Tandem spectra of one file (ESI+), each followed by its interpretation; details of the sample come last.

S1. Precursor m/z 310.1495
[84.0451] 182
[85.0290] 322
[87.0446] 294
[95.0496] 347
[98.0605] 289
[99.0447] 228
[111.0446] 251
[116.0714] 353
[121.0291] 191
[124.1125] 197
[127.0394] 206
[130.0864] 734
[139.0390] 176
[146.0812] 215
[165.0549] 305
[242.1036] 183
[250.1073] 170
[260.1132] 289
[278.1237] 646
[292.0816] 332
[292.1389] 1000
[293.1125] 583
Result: Likely formula C12H23NO8 ([M+H]+, ion C12H24NO8+). Estimated probability 0.87. tR 0.7 min.
Peak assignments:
  84.0451 C4H6NO+
  85.0290 C4H5O2+
  87.0446 C4H7O2+
  95.0496 C6H7O+
  98.0605 C5H8NO+
  99.0447 C5H7O2+
  111.0446 C6H7O2+
  116.0714 C5H10NO2+
  121.0291 C7H5O2+
  124.1125 C8H14N+
  127.0394 C6H7O3+
  130.0864 C6H12NO2+
  139.0390 C7H7O3+
  146.0812 C6H12NO3+
  165.0549 C9H9O3+
  242.1036 C11H16NO5+ (loss of CH8O3)
  260.1132 C11H18NO6+ (loss of CH6O2)
  278.1237 C11H20NO7+ (loss of CH4O)

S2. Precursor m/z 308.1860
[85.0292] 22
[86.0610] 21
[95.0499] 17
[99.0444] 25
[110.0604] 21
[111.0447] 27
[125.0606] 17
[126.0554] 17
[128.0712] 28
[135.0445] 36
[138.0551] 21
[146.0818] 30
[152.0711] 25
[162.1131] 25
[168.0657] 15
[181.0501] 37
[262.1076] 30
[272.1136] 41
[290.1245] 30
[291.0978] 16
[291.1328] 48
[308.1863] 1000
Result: Tentative composition C17H26NO4+. Estimated probability 0.69. tR 0.7 min.
Peak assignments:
  85.0292 C4H5O2+
  86.0610 C4H8NO+
  95.0499 C6H7O+
  99.0444 C5H7O2+
  110.0604 C6H8NO+
  111.0447 C6H7O2+
  125.0606 C7H9O2+
  126.0554 C6H8NO2+
  128.0712 C6H10NO2+
  135.0445 C8H7O2+
  138.0551 C7H8NO2+
  146.0818 C6H12NO3+
  152.0711 C8H10NO2+
  162.1131 C7H16NO3+
  168.0657 C8H10NO3+
  181.0501 C9H9O4+
  308.1863 precursor

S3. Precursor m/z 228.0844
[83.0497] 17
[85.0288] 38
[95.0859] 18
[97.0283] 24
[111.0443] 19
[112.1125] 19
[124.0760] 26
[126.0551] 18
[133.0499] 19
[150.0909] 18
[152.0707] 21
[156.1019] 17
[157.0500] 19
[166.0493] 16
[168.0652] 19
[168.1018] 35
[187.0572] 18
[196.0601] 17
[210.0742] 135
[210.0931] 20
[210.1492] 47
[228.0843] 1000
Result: Likely formula C8H15NO5 ([M+Na]+, ion C8H15NNaO5+). Estimated probability 0.77. tR 0.7 min.
Peak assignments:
  83.0497 C5H7O+
  85.0288 C4H5O2+
  95.0859 C7H11+
  97.0283 C5H5O2+
  111.0443 C6H7O2+
  124.0760 C7H10NO+
  126.0551 C6H8NO2+
  133.0499 C5H9O4+ (loss of C3H6NNaO)
  152.0707 C8H10NO2+ (loss of H5NaO3)
  157.0500 C7H9O4+ (loss of CH6NNaO)
  210.0742 C8H13NNaO4+ (loss of H2O)
  228.0843 precursor

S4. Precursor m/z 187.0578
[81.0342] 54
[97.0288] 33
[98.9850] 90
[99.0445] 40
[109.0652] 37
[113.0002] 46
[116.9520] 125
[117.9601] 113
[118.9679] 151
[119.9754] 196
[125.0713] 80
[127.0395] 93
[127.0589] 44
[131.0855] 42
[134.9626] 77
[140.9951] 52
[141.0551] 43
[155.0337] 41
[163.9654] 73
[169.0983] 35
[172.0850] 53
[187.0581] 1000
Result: Tentative composition C6H12NaO5+. tR 0.8 min.

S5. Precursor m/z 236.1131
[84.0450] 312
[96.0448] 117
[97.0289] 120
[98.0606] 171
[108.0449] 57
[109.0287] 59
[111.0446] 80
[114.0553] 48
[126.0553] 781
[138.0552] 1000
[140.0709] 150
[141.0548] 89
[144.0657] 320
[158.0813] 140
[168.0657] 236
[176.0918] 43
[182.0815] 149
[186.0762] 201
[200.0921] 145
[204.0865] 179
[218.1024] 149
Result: [M+H]+ of C9H17NO6; probably Methyl 2-acetamido-2-deoxy-glucopyranoside, COC1OC(CO)C(O)C(O)C1NC(C)=O or a near isomer. Class: Organooxygen compounds. Estimated probability 0.77. tR 0.8 min.
Peak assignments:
  84.0450 C4H6NO+
  96.0448 C5H6NO+
  97.0289 C5H5O2+
  98.0606 C5H8NO+
  108.0449 C6H6NO+
  109.0287 C6H5O2+
  111.0446 C6H7O2+
  114.0553 C5H8NO2+
  126.0553 C6H8NO2+
  138.0552 C7H8NO2+ (loss of C2H10O4)
  140.0709 C7H10NO2+ (loss of C2H8O4)
  141.0548 C7H9O3+ (loss of C2H9NO3)
  144.0657 C6H10NO3+ (loss of C3H8O3)
  158.0813 C7H12NO3+ (loss of C2H6O3)
  168.0657 C8H10NO3+ (loss of CH8O3)
  176.0918 C7H14NO4+ (loss of C2H4O2)
  182.0815 C9H12NO3+ (loss of 3 H2O)
  186.0762 C8H12NO4+ (loss of CH6O2)
  200.0921 C9H14NO4+ (loss of 2 H2O)
  204.0865 C8H14NO5+ (loss of CH4O)
  218.1024 C9H16NO5+ (loss of H2O)

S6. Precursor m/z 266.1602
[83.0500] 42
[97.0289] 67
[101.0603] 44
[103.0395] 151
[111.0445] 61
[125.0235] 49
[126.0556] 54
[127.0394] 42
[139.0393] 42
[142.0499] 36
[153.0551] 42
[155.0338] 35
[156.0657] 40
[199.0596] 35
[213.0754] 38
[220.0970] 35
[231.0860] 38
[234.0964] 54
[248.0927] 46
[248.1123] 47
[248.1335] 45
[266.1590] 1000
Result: Ranked ion formulas (unconfirmed): C11H24NO6+ (54% of fragment height). By mass alone: 103.0395 C4H7O3+, 101.0603 C5H9O2+. tR 0.9 min.

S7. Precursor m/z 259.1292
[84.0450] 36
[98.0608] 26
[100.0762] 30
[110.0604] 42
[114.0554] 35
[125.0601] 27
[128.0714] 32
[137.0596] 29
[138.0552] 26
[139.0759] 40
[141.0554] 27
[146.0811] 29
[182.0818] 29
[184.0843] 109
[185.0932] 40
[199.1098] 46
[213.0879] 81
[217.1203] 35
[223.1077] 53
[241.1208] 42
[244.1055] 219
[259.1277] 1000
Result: Losses from the precursor: 2 H2O to 223.1077, C2H2O to 217.1203, C2H6O to 213.0879, C2H4O2 to 199.1098. By mass alone: 141.0554 C7H9O3+, 139.0759 C8H11O2+, 138.0552 C7H8NO2+, 128.0714 C6H10NO2+, 125.0601 C7H9O2+, 114.0554 C5H8NO2+, 110.0604 C6H8NO+, 100.0762 C5H10NO+, 98.0608 C5H8NO+, 84.0450 C4H6NO+. tR 0.9 min.

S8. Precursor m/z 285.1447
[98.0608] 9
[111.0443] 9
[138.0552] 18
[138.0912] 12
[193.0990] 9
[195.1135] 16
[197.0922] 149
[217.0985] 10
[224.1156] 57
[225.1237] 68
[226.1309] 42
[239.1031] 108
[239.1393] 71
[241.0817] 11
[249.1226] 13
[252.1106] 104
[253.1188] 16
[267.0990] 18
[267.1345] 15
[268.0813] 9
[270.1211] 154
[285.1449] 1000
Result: Composition C13H21N2O5+; not identified further. Estimated probability 1.00. tR 0.9 min.
Peak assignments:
  98.0608 C5H8NO+
  111.0443 C6H7O2+
  138.0552 C7H8NO2+
  138.0912 C8H12NO+
  193.0990 C10H13N2O2+ (loss of C3H8O3)
  195.1135 C10H15N2O2+ (loss of C3H6O3)
  197.0922 C9H13N2O3+ (loss of C4H8O2)
  217.0985 C12H13N2O2+ (loss of CH8O3)
  224.1156 C11H16N2O3+•
  225.1237 C11H17N2O3+ (loss of C2H4O2)
  239.1031 C11H15N2O4+ (loss of C2H6O)
  239.1393 C12H19N2O3+ (loss of CH2O2)
  252.1106 C12H16N2O4+•
  253.1188 C12H17N2O4+ (loss of CH4O)
  267.1345 C13H19N2O4+ (loss of H2O)
  285.1449 precursor

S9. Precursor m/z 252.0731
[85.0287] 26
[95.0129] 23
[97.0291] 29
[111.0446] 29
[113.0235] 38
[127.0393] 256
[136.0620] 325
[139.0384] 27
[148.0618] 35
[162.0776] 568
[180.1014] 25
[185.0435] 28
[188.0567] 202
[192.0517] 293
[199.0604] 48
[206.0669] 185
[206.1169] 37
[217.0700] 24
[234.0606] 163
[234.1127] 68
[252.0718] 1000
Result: Losses from the precursor: C2H4O2 to 192.0517, CH2O2 + H2O to 188.0567. By mass alone: 136.0620 C5H6N5+, 127.0393 C6H7O3+, 113.0235 C5H5O3+, 111.0446 C6H7O2+, 97.0291 C5H5O2+. tR 0.9 min.

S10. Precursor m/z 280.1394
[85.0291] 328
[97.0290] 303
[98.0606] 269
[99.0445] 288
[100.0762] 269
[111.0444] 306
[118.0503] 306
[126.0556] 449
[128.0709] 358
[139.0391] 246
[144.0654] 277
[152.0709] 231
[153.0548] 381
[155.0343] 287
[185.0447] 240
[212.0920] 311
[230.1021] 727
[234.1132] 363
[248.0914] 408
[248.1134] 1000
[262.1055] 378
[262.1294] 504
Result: Likely formula C11H21NO7 ([M+H]+, ion C11H22NO7+). Estimated probability 0.85. tR 0.9 min.
Peak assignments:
  85.0291 C4H5O2+
  97.0290 C5H5O2+
  98.0606 C5H8NO+
  99.0445 C5H7O2+
  100.0762 C5H10NO+
  111.0444 C6H7O2+
  118.0503 C4H8NO3+
  126.0556 C6H8NO2+
  128.0709 C6H10NO2+
  139.0391 C7H7O3+
  144.0654 C6H10NO3+
  152.0709 C8H10NO2+
  153.0548 C8H9O3+
  185.0447 C8H9O5+ (loss of C3H13NO2)
  212.0920 C10H14NO4+ (loss of CH8O3)
  248.1134 C10H18NO6+ (loss of CH4O)
  262.1294 C11H20NO6+ (loss of H2O)

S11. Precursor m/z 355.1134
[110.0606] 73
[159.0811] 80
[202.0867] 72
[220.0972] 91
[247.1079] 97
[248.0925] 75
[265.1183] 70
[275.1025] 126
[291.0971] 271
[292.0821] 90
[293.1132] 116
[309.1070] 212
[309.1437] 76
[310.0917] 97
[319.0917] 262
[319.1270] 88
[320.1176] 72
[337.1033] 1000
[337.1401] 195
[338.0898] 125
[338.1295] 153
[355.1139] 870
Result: Likely formula C15H18N2O8 ([M+H]+, ion C15H19N2O8+). tR 1.0 min.

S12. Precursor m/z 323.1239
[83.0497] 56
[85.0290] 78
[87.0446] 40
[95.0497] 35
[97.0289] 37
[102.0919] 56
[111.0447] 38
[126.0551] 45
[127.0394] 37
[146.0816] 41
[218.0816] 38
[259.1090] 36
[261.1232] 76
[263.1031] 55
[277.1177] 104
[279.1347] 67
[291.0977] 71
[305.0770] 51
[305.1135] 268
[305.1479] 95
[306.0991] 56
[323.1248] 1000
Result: Composition C15H19N2O6+; not identified further. A better scan would help confirm this. Estimated probability 0.95. tR 1.0 min.
Peak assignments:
  83.0497 C5H7O+
  85.0290 C4H5O2+
  87.0446 C4H7O2+
  95.0497 C6H7O+
  97.0289 C5H5O2+
  102.0919 C5H12NO+
  111.0447 C6H7O2+
  126.0551 C6H8NO2+
  127.0394 C6H7O3+
  146.0816 C6H12NO3+
  218.0816 C12H12NO3+
  259.1090 C14H15N2O3+ (loss of CH2O2 + H2O)
  263.1031 C13H15N2O4+ (loss of C2H4O2)
  279.1347 C14H19N2O4+ (loss of CO2)
  306.0991 C15H16NO6+ (loss of NH3)
  323.1248 precursor

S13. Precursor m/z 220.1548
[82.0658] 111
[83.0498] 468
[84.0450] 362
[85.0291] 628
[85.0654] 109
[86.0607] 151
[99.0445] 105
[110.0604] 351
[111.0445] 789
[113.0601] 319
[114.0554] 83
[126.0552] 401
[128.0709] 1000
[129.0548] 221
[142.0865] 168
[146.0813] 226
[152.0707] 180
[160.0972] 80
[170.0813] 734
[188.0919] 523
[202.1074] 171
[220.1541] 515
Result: Likely formula C10H21NO4 ([M+H]+, ion C10H22NO4+). Estimated probability 0.79. tR 1.0 min.
Peak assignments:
  82.0658 C5H8N+
  83.0498 C5H7O+
  84.0450 C4H6NO+
  85.0291 C4H5O2+
  85.0654 C5H9O+
  86.0607 C4H8NO+
  99.0445 C5H7O2+
  110.0604 C6H8NO+
  111.0445 C6H7O2+
  113.0601 C6H9O2+
  114.0554 C5H8NO2+
  142.0865 C7H12NO2+ (loss of C3H10O2)
  146.0813 C6H12NO3+ (loss of C4H10O)
  160.0972 C7H14NO3+ (loss of C3H8O)
  220.1541 precursor

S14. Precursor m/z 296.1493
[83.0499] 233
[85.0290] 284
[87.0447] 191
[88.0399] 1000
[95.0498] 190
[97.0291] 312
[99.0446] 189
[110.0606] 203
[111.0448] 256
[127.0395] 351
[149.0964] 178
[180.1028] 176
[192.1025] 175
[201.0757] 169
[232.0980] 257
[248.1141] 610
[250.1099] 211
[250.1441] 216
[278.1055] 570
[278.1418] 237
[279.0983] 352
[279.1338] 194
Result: Likely formula C15H21NO5 ([M+H]+, ion C15H22NO5+). Estimated probability 0.80. tR 1.0 min.
Peak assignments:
  83.0499 C5H7O+
  85.0290 C4H5O2+
  87.0447 C4H7O2+
  88.0399 C3H6NO2+
  95.0498 C6H7O+
  97.0291 C5H5O2+
  99.0446 C5H7O2+
  110.0606 C6H8NO+
  111.0448 C6H7O2+
  127.0395 C6H7O3+
  149.0964 C10H13O+
  180.1028 C10H14NO2+
  192.1025 C11H14NO2+
  201.0757 C9H13O5+ (loss of C6H9N)
  232.0980 C13H14NO3+ (loss of C2H8O2)
  250.1441 C14H20NO3+ (loss of CH2O2)

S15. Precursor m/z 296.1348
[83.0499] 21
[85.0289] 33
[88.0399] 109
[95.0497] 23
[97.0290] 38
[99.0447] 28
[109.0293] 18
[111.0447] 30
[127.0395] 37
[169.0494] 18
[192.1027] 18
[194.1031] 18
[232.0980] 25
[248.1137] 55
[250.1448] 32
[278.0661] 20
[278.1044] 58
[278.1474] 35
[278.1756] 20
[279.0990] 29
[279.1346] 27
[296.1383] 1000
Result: By mass alone: 99.0447 C5H7O2+, 95.0497 C6H7O+, 88.0399 C3H6NO2+, 85.0289 C4H5O2+, 83.0499 C5H7O+. tR 1.0 min.

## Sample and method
Acquired on: Q Exactive
Preparation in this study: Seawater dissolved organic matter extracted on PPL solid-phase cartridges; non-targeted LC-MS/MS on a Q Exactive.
Run type: pooled QC
Study: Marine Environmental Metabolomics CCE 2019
